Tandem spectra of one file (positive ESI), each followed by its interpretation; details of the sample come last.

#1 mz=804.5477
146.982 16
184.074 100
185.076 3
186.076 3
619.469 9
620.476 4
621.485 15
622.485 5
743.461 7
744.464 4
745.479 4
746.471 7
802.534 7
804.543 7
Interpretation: Probably PC 38:7, C46H78NO8P, as [M+H]+. tR 7.0 min.

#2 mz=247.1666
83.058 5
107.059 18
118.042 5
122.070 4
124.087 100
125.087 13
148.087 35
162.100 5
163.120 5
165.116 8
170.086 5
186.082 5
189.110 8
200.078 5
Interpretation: Tentative composition C12H19N6+. This spectrum alone may not be enough to confirm it. tR 8.0 min.

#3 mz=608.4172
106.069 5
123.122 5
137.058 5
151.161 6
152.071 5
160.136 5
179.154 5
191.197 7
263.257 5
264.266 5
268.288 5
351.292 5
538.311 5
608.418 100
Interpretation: Tentative composition C36H60NNaO3P+. This ion alone may not settle the call. tR 7.3 min.

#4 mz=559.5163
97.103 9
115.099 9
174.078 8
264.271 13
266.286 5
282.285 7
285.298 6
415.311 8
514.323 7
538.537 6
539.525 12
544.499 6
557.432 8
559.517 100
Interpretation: Tentative composition C34H68N2NaO2+. This ion alone may not settle the call. tR 7.5 min.

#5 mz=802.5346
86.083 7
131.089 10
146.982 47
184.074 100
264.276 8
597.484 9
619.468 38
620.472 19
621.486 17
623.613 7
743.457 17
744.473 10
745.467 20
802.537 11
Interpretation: Probably PC 38:8, C46H76NO8P, as [M+H]+. tR 7.1 min.

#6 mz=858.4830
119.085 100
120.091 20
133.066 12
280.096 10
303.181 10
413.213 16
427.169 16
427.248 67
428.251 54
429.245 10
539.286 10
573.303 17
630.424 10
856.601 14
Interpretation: Tentative composition C43H72NO16+. tR 7.0 min.

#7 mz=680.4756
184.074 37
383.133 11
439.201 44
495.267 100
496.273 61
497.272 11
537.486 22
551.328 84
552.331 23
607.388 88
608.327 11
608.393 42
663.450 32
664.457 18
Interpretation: Neutral losses: NH3 to 663.450. Tentative composition C42H67NO4P+. tR 7.4 min.

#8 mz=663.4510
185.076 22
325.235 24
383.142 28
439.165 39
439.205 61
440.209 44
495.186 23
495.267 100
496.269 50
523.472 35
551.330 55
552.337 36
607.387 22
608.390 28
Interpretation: Neutral losses: C4H8 to 607.387. [M+H]+ of C42H63O4P; a weak lead is Tris(2,4-di-tert-butylphenyl)phosphate, CC(C)(C)c1ccc(OP(=O)(Oc2ccc(C(C)(C)C)cc2C(C)(C)C)Oc2ccc(C(C)(C)C)cc2C(C)(C)C)c(C(C)(C)C)c1 or something close to it. tR 7.4 min.

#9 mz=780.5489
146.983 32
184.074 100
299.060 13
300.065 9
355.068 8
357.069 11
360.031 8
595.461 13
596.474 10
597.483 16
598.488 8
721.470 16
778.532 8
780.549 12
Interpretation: Ion C44H79NO8P+, likely [M+H]+ of C44H78NO8P; structure open. tR 7.5 min.

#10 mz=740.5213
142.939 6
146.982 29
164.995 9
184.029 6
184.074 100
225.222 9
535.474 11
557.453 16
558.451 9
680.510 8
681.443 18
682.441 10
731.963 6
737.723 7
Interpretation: Tentative composition C41H75NO8P+. tR 8.0 min.

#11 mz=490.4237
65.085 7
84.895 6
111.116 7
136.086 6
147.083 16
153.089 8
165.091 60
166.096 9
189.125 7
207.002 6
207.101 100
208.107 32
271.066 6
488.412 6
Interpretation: [M+NH4]+ of C31H52O3: alpha-TOCHOPHERYL ACETATE, CC(=O)Oc1c(C)c(C)c2c(c1C)CCC(C)(CCCC(C)CCCC(C)CCCC(C)C)O2, or an isomer much like it. A better scan would help confirm this. tR 7.5 min.
Possible structures for C31H52O3 [M+NH4]+ (probability): alpha-TOCHOPHERYL ACETATE, CC(=O)Oc1c(C)c(C)c2c(c1C)CCC(C)(CCCC(C)CCCC(C)CCCC(C)C)O2, p=0.25 | CC(=O)Oc1c(C)c(C)c2c(c1C)CCC(C)(CCCCC(C)CCCC(C)CCC(C)C)O2, p=0.10 | CCCCCCCCCCCCCCCCC1(C)CCc2c(C)c(OC(C)=O)c(C)c(C)c2O1, p=0.10 | CCC(CCCC(C)CCCC(C)C)CCC1(C)CCc2c(C)c(OC(C)=O)c(C)c(C)c2O1, p=0.06 | CCC(C)CCCC(C)CCCC(C)CCC1(C)CCc2c(C)c(OC(C)=O)c(C)c(C)c2O1, p=0.05 | not listed, p=0.44

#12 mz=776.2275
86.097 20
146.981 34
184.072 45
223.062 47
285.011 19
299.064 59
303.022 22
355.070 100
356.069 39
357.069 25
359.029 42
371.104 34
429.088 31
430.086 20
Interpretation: Likely siloxane background ion. tR 7.5 min.

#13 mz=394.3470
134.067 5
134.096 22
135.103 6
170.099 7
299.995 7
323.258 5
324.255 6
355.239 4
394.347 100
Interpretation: Ion formula C28H44N+; adduct and structure open. A better scan would help confirm this. tR 7.5 min.

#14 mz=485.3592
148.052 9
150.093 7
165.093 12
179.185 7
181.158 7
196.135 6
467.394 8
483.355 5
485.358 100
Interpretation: Ion formula C29H50NaO4+; adduct and structure open. This ion alone may not settle the call. tR 7.0 min.

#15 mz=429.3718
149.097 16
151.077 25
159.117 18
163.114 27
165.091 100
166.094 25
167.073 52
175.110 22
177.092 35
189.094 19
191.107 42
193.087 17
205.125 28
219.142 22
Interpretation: Ion formula C29H49O2+; adduct and structure open. A better scan would help confirm this. tR 7.6 min.

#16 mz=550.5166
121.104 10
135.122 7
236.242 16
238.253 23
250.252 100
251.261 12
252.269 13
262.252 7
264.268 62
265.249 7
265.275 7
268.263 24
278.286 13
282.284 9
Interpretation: Probably Cer 35:2;O2, C35H67NO3, as [M+H]+. tR 6.9 min.

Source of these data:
Species: Mus musculus
MS platform: impact
Genotype: ApoE knockout
Material: feces
Title: ApoE-Knockout Mice Hypoxia Antibiotics
Repository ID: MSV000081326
